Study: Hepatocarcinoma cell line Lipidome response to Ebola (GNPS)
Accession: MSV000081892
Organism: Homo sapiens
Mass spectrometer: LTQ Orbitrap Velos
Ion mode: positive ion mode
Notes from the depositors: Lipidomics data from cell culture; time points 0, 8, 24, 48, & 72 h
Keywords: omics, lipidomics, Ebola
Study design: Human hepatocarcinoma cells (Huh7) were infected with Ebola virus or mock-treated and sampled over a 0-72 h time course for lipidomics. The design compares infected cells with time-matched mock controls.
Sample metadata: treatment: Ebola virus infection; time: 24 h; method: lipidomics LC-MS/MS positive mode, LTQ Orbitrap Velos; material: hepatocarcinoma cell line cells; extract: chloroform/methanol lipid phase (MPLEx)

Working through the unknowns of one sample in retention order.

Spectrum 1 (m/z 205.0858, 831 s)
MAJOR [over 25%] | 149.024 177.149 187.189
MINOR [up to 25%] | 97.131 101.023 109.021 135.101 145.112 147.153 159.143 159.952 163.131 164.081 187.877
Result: Ion formula probably C12H13O3+. Some main peaks are unassigned, so the spectrum may be mixed.

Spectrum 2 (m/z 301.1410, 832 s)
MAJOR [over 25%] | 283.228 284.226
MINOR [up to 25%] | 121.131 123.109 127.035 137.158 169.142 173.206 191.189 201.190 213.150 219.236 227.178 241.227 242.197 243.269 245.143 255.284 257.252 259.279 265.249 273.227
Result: Ion formula probably C16H22NaO4+. This scan alone may not settle the call. Some main peaks are unassigned, so the spectrum may be mixed.

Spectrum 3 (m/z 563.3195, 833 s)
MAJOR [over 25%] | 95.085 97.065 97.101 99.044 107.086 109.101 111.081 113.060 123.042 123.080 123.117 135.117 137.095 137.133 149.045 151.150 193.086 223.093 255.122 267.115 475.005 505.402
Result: Small ions: 137.133 C10H17+, 135.117 C10H15+, 123.117 C9H15+, 113.060 C6H9O2+, 111.081 C7H11O+, 109.101 C8H13+, 107.086 C8H11+, 99.044 C5H7O2+, 97.101 C7H13+, 95.085 C7H11+. No formula scored well. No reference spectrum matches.

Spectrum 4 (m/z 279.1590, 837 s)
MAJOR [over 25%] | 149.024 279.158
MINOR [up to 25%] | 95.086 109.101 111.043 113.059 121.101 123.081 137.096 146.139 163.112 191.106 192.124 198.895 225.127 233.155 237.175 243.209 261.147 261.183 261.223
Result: Ion C16H23O4+, likely [M+H]+ of C16H22O4; structure open. Class: Benzene and substituted derivatives. (p = 0.94).
Possible structures for C16H22O4 [M+H]+ (probability): Dibutyl phthalate, CCCCOC(=O)c1ccccc1C(=O)OCCCC: 30%; Diisobutyl phthalate, CC(C)COC(=O)c1ccccc1C(=O)OCC(C)C: 7%; MEHP, CCCCC(CC)COC(=O)c1ccccc1C(=O)O: 5%; none of these: 58%
Peak assignments: m/z 279.158 precursor; m/z 149.024 C8H5O3+; m/z 137.096 C9H13O+; m/z 123.081 C8H11O+; m/z 109.101 C8H13+

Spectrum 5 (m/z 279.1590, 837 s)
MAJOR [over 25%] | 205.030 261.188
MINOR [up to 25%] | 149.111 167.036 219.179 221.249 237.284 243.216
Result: Composition C16H23O4+; not identified further. This scan alone may not settle the call. Some main peaks are unassigned, so the spectrum may be mixed.

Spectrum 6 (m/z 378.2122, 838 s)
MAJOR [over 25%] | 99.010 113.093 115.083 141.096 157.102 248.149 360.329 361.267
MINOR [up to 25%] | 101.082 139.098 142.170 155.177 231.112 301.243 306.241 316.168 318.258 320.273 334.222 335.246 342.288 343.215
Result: Mass differences fit CO2 to 334.222. Small ions: 157.102 C12H13+, 101.082 C3H9N4+. No formula scored well. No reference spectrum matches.

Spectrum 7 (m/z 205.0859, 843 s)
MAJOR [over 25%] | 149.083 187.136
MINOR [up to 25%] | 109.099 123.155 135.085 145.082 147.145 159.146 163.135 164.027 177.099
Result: Ion formula probably C12H13O3+. This scan alone may not settle the call. Some main peaks are unassigned, so the spectrum may be mixed.

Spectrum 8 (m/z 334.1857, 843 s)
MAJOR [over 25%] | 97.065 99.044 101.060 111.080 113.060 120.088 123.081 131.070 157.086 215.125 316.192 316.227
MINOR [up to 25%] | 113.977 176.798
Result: Ion formula probably C15H28NO7+. This spectrum alone may not be enough to confirm it. (p = 0.82).
Peak assignments: m/z 157.086 C8H13O3+; m/z 131.070 C6H11O3+; m/z 123.081 C8H11O+; m/z 113.060 C6H9O2+; m/z 111.080 C7H11O+; m/z 101.060 C5H9O2+; m/z 99.044 C5H7O2+; m/z 97.065 C6H9O+

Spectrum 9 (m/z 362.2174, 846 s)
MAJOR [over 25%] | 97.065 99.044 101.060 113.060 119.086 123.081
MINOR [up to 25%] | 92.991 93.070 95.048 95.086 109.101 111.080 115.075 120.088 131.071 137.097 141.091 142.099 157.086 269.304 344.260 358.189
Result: Ion C17H32NO7+, likely [M+NH4]+ of C17H28O7; structure open. (p = 0.76).
Peak assignments: m/z 157.086 C8H13O3+; m/z 141.091 C8H13O2+; m/z 137.097 C9H13O+; m/z 131.071 C6H11O3+; m/z 123.081 C8H11O+; m/z 119.086 C9H11+; m/z 115.075 C6H11O2+; m/z 113.060 C6H9O2+; m/z 111.080 C7H11O+; m/z 109.101 C8H13+; m/z 101.060 C5H9O2+; m/z 99.044 C5H7O2+; m/z 97.065 C6H9O+; m/z 95.086 C7H11+; m/z 95.048 C6H7O+; m/z 93.070 C7H9+

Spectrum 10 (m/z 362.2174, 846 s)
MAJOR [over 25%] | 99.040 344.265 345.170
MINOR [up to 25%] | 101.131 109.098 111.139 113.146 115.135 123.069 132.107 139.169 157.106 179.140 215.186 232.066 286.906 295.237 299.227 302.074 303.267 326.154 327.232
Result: Composition C17H32NO7+; not identified further. This scan alone may not settle the call. Some main peaks are unassigned, so the spectrum may be mixed.

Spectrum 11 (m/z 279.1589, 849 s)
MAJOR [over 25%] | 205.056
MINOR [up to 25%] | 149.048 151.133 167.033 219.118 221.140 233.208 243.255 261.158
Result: Composition C16H23O4+; not identified further. This scan alone may not settle the call. Some main peaks are unassigned, so the spectrum may be mixed.

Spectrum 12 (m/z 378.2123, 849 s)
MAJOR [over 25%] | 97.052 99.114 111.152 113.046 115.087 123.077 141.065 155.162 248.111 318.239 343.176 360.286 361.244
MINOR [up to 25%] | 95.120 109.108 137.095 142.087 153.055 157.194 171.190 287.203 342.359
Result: Mass differences fit H2O + NH3 to 343.176. Small ions: 153.055 C8H9O3+, 142.087 C7H12NO2+, 115.087 C5H11N2O+. No formula scored well. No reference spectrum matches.

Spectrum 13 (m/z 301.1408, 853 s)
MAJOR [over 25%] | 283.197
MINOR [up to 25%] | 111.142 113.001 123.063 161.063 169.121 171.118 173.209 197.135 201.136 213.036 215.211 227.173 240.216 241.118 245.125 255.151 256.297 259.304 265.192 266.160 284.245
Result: Ion formula probably C16H22NaO4+. Some main peaks are unassigned, so the spectrum may be mixed.

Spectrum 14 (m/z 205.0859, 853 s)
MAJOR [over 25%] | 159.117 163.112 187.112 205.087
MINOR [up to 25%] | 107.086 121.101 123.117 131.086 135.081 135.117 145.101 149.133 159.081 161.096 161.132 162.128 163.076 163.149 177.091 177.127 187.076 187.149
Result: Ion formula probably C12H13O3+. This scan alone may not settle the call.

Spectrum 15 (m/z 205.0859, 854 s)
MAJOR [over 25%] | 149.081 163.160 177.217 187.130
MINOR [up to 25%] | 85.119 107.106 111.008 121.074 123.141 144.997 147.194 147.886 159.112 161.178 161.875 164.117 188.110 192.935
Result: Ion formula probably C12H13O3+. This scan alone may not settle the call. Some main peaks are unassigned, so the spectrum may be mixed.

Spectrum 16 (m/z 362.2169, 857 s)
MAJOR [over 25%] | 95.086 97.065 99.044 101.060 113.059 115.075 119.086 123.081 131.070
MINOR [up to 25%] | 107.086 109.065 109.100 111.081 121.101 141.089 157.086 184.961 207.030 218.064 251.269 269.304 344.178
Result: Ion C17H32NO7+, likely [M+NH4]+ of C17H28O7; structure open. (p = 0.77).
Peak assignments: m/z 157.086 C8H13O3+; m/z 131.070 C6H11O3+; m/z 123.081 C8H11O+; m/z 121.101 C9H13+; m/z 119.086 C9H11+; m/z 115.075 C6H11O2+; m/z 113.059 C6H9O2+; m/z 111.081 C7H11O+; m/z 109.100 C8H13+; m/z 109.065 C7H9O+; m/z 107.086 C8H11+; m/z 101.060 C5H9O2+; m/z 99.044 C5H7O2+; m/z 97.065 C6H9O+; m/z 95.086 C7H11+

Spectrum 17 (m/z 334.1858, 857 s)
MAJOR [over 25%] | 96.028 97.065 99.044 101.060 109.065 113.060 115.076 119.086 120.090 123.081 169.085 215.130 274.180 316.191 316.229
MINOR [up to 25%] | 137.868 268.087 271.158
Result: Ranked ion formulas (unconfirmed): C15H28NO7+ (score 0.51, explains 59%). Under C15H28NO7+: assigned ions: 169.085 C9H13O3+, 123.081 C8H11O+, 119.086 C9H11+, 115.076 C6H11O2+, 113.060 C6H9O2+, 109.065 C7H9O+, 101.060 C5H9O2+, 99.044 C5H7O2+, 97.065 C6H9O+. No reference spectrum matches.

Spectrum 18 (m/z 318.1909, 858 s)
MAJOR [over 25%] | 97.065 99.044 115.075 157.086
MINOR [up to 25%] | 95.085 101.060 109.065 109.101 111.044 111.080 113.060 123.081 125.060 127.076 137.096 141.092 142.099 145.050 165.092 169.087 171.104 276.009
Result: Ion C15H28NO6+, likely [M+NH4]+ of C15H24O6; structure open. (p = 0.88).
Possible structures for C15H24O6 [M+NH4]+ (probability): CC=COC1C(C2COC(C)(C)O2)OC2OC(C)(C)OC21: 11%; none of these: 89%
Peak assignments: m/z 169.087 C9H13O3+; m/z 157.086 C8H13O3+; m/z 141.092 C8H13O2+; m/z 125.060 C7H9O2+; m/z 123.081 C8H11O+; m/z 115.075 C6H11O2+; m/z 113.060 C6H9O2+; m/z 111.044 C6H7O2+; m/z 109.065 C7H9O+; m/z 101.060 C5H9O2+; m/z 99.044 C5H7O2+; m/z 97.065 C6H9O+; m/z 95.085 C7H11+

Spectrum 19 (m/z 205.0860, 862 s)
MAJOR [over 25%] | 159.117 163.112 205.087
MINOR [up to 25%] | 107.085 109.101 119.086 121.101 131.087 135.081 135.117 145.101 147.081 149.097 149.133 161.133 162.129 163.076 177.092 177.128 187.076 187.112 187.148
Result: Ion formula probably C12H13O3+. This scan alone may not settle the call.

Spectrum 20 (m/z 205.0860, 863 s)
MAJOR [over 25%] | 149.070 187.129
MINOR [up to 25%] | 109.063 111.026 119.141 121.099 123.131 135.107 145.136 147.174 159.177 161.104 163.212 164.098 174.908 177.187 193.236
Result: Ion formula probably C12H13O3+. This scan alone may not settle the call. Some main peaks are unassigned, so the spectrum may be mixed.

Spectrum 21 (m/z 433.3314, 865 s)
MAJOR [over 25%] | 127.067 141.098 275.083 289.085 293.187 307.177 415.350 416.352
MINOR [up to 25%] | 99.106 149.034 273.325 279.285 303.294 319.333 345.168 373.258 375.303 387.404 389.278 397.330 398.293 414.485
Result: Ion formula probably C27H45O4+. This scan alone may not settle the call. Some main peaks are unassigned, so the spectrum may be mixed.

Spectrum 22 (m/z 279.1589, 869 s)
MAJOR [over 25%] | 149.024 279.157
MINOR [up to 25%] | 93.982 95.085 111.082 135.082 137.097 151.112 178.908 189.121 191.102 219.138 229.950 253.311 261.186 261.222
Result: Ion C16H23O4+, likely [M+H]+ of C16H22O4; structure open. Class: Benzene and substituted derivatives. (p = 0.95).
Possible structures for C16H22O4 [M+H]+ (probability): Dibutyl phthalate, CCCCOC(=O)c1ccccc1C(=O)OCCCC: 30%; Diisobutyl phthalate, CC(C)COC(=O)c1ccccc1C(=O)OCC(C)C: 7%; MEHP, CCCCC(CC)COC(=O)c1ccccc1C(=O)O: 5%; none of these: 58%
Peak assignments: m/z 279.157 precursor; m/z 149.024 C8H5O3+; m/z 137.097 C9H13O+
